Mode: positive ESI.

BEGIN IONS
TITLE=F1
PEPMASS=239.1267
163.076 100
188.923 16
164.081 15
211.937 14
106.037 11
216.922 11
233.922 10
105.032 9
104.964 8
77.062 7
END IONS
Likely formula C13H18O4 ([M+H]+, ion C13H19O4+). A better scan would help confirm this. It comes off at 701 s.
Possible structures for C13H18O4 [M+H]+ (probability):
0.26 1-(2-hydroxypropoxy)propan-2-yl benzoate, CC(O)COCC(C)OC(=O)c1ccccc1
0.07 1-(1-hydroxypropan-2-yloxy)propan-2-yl benzoate, CC(CO)OCC(C)OC(=O)c1ccccc1
0.67 something else
Assigned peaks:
163.076 C10H11O2+ (loss of C3H8O2)

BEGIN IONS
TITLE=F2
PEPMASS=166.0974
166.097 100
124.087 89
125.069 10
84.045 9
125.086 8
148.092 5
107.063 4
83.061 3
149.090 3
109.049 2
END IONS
Likely formula C8H11N3O ([M+H]+, ion C8H12N3O+). It comes off at 660 s.
Possible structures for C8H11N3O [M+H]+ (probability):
0.09 N-(2,5-dimethylpyrimidin-4-yl)acetamide, CC(=O)Nc1nc(C)ncc1C (in silico)
0.04 CC(=O)Nc1cnc(C)nc1C (in silico)
0.04 CC(=O)Nc1nc(C)cnc1C (in silico)
0.83 something else
Assigned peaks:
166.097 precursor
124.087 C6H10N3+ (loss of C2H2O)
84.045 C4H6NO+ (loss of C4H6N2)

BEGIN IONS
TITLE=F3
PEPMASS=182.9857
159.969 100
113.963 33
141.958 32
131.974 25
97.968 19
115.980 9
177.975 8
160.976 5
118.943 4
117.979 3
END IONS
Reads as inorganic or metal-containing ion. It comes off at 723 s.

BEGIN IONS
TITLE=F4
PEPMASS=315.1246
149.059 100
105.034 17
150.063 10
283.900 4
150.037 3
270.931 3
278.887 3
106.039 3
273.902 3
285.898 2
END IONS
[M+H]+ of C18H18O5, probably Diethylene glycol dibenzoate, O=C(OCCOCCOC(=O)c1ccccc1)c1ccccc1. A better scan would help confirm this. It comes off at 677 s.
Possible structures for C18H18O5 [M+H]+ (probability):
0.79 Diethylene glycol dibenzoate, O=C(OCCOCCOC(=O)c1ccccc1)c1ccccc1
0.21 something else
Assigned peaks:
149.059 C9H9O2+ (*CCOC(=O)c1ccccc1)
105.034 C7H5O+ benzoyl

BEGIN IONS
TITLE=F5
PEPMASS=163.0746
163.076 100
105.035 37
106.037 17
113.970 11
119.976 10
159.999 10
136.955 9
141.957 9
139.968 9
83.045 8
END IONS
Ion formula probably C10H11O2+. A better scan would help confirm this. It comes off at 676 s.

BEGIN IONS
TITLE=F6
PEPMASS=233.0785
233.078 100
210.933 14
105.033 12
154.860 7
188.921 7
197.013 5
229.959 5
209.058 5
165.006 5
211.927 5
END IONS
Ion formula probably C11H14NaO4+. A better scan would help confirm this. It comes off at 717 s.

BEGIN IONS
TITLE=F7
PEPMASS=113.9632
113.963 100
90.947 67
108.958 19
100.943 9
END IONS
Reads as inorganic or metal-containing ion. It comes off at 667 s.

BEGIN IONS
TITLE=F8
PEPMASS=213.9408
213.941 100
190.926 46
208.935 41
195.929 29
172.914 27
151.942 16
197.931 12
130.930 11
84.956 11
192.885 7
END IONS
Reads as inorganic or metal-containing ion. It comes off at 664 s.

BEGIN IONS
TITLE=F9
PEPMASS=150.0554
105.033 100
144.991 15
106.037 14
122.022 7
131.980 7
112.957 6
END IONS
Ion formula probably C8H8NO2+. It comes off at 703 s.
Assigned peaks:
105.033 C7H5O+ (loss of CH3NO)

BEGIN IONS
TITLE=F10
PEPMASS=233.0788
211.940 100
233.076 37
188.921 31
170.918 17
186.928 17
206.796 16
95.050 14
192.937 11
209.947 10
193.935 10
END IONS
Ion formula probably C11H14NaO4+. This ion alone may not settle the call. Some main peaks are unassigned, so the spectrum may be mixed. It comes off at 676 s.

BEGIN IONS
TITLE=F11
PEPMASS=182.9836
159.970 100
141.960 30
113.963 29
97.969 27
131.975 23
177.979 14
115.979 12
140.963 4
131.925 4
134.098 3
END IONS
Reads as inorganic or metal-containing ion. It comes off at 711 s.

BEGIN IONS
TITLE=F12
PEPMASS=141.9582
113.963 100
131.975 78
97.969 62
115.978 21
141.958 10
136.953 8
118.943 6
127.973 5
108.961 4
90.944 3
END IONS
Reads as inorganic or metal-containing ion. It comes off at 670 s.

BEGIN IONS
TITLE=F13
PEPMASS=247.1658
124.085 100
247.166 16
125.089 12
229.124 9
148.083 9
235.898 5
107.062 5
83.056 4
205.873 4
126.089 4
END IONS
Composition C12H19N6+; not identified further. A better scan would help confirm this. It comes off at 664 s.

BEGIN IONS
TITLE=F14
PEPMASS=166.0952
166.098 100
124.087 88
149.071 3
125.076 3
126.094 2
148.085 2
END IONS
Formula candidates: C6H13N3NaO+ (69% of fragment height). It comes off at 659 s.

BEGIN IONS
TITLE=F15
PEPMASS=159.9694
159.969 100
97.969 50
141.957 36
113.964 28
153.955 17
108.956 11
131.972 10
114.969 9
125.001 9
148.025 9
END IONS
Reads as inorganic or metal-containing ion. It comes off at 711 s.

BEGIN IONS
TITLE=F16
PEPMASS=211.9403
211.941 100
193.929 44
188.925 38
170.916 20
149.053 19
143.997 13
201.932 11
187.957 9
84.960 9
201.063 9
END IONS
Reads as inorganic or metal-containing ion. It comes off at 671 s.

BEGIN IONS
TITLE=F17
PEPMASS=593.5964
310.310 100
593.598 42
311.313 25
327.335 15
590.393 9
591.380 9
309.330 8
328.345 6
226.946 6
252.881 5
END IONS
Likely CCCCCCCCCCCCCCCCCC(=O)NCCNC(=O)CCCCCCCCCCCCCCCCC or a close isomer (C38H76N2O2, [M+H]+). It comes off at 649 s.
Possible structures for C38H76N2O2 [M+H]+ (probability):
0.71 CCCCCCCCCCCCCCCCCC(=O)NCCNC(=O)CCCCCCCCCCCCCCCCC
0.29 something else
Assigned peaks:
593.598 precursor
327.335 C20H43N2O+
310.310 C20H40NO+

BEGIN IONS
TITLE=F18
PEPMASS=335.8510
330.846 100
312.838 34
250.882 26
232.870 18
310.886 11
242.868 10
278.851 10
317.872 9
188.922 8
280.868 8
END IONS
Reads as inorganic or metal-containing ion. It comes off at 675 s.

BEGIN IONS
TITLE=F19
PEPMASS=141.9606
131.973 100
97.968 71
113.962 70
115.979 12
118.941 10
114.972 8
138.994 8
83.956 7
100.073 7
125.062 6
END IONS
Reads as inorganic or metal-containing ion. It comes off at 704 s.

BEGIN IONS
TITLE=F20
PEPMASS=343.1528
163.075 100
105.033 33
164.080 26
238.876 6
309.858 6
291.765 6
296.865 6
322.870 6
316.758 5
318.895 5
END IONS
[M+H]+ of C20H22O5; a weak lead is Di(propylene glycol) dibenzoate, CC(COCC(C)OC(=O)c1ccccc1)OC(=O)c1ccccc1 or something close to it. A better scan would help confirm this. It comes off at 683 s.
Possible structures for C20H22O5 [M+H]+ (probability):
0.46 Di(propylene glycol) dibenzoate, CC(COCC(C)OC(=O)c1ccccc1)OC(=O)c1ccccc1
0.05 3-(3-benzoyloxypropoxy)propyl benzoate, O=C(OCCCOCCCOC(=O)c1ccccc1)c1ccccc1
0.05 2-(2-benzoyloxypropoxy)propyl benzoate, CC(COC(=O)c1ccccc1)OCC(C)OC(=O)c1ccccc1
0.44 something else
Assigned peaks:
163.075 C10H11O2+
105.033 C7H5O+

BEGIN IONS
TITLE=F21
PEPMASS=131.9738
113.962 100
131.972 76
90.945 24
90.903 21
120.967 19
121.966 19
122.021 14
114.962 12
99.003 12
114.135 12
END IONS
Reads as inorganic or metal-containing ion. It comes off at 668 s.

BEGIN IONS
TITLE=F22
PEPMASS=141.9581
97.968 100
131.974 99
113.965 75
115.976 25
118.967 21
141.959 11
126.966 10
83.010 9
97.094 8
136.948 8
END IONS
Reads as inorganic or metal-containing ion. It comes off at 712 s.

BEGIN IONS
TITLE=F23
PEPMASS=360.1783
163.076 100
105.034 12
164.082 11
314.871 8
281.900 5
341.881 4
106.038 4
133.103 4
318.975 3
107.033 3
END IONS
Ion formula probably C20H26NO5+. A better scan would help confirm this. It comes off at 700 s.
Assigned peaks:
163.076 C10H11O2+
105.034 C7H5O+

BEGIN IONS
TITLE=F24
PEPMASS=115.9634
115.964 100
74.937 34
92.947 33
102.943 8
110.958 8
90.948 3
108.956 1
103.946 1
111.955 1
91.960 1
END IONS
Reads as inorganic or metal-containing ion. It comes off at 665 s.

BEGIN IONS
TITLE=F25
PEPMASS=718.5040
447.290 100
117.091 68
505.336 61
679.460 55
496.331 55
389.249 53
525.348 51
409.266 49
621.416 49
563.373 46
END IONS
Low-mass fragments fit 117.091 C6H13O2+. It comes off at 650 s.

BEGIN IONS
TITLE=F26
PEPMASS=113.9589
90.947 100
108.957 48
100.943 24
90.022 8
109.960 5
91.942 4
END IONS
Reads as inorganic or metal-containing ion. It comes off at 709 s.

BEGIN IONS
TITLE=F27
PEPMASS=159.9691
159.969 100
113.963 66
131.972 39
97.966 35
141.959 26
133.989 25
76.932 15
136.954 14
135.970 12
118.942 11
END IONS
Reads as inorganic or metal-containing ion. It comes off at 666 s.

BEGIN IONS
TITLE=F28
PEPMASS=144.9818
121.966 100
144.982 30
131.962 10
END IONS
Reads as inorganic or metal-containing ion. It comes off at 662 s.

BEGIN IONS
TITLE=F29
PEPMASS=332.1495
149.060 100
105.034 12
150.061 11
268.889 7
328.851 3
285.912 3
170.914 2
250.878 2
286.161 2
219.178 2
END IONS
[M+NH4]+ of C18H18O5, probably Diethylene glycol dibenzoate, O=C(OCCOCCOC(=O)c1ccccc1)c1ccccc1. A better scan would help confirm this. It comes off at 681 s.
Possible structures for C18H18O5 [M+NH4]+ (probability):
0.73 Diethylene glycol dibenzoate, O=C(OCCOCCOC(=O)c1ccccc1)c1ccccc1
0.27 something else
Assigned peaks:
149.060 C9H9O2+ (*CCOC(=O)c1ccccc1)
105.034 C7H5O+ benzoyl

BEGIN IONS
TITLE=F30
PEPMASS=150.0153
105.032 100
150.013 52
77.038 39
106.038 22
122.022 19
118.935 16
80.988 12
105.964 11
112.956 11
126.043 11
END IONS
No confident match or formula. It comes off at 722 s.

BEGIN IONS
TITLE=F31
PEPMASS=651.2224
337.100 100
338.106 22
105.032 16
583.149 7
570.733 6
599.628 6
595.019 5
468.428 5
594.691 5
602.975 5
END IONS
Composition C36H36NaO10+; not identified further. A better scan would help confirm this. It comes off at 689 s.

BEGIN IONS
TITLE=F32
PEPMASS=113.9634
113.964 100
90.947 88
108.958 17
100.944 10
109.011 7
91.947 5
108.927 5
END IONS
Reads as inorganic or metal-containing ion. It comes off at 718 s.

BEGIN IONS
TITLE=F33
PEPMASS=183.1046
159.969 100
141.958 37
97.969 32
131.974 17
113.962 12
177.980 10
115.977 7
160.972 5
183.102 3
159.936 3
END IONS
Reads as inorganic or metal-containing ion. It comes off at 691 s.

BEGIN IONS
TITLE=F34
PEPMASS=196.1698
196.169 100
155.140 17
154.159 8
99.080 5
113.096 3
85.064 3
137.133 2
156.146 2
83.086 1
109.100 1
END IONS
Composition C12H22NO+; not identified further. A better scan would help confirm this. It comes off at 662 s.
Assigned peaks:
196.169 precursor
154.159 C10H20N+ (loss of C2H2O)
137.133 C10H17+ (loss of C2H5NO)
113.096 C7H13O+ (loss of C5H9N)
99.080 C6H11O+ (loss of C6H11N)
85.064 C5H9O+
83.086 C6H11+

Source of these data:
Organism or sample type: Homo sapiens
MS platform: maXis
Study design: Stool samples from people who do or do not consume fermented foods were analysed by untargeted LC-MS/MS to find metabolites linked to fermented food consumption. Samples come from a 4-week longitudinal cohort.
This injection: material: feces
Data set: Danone fermentation study
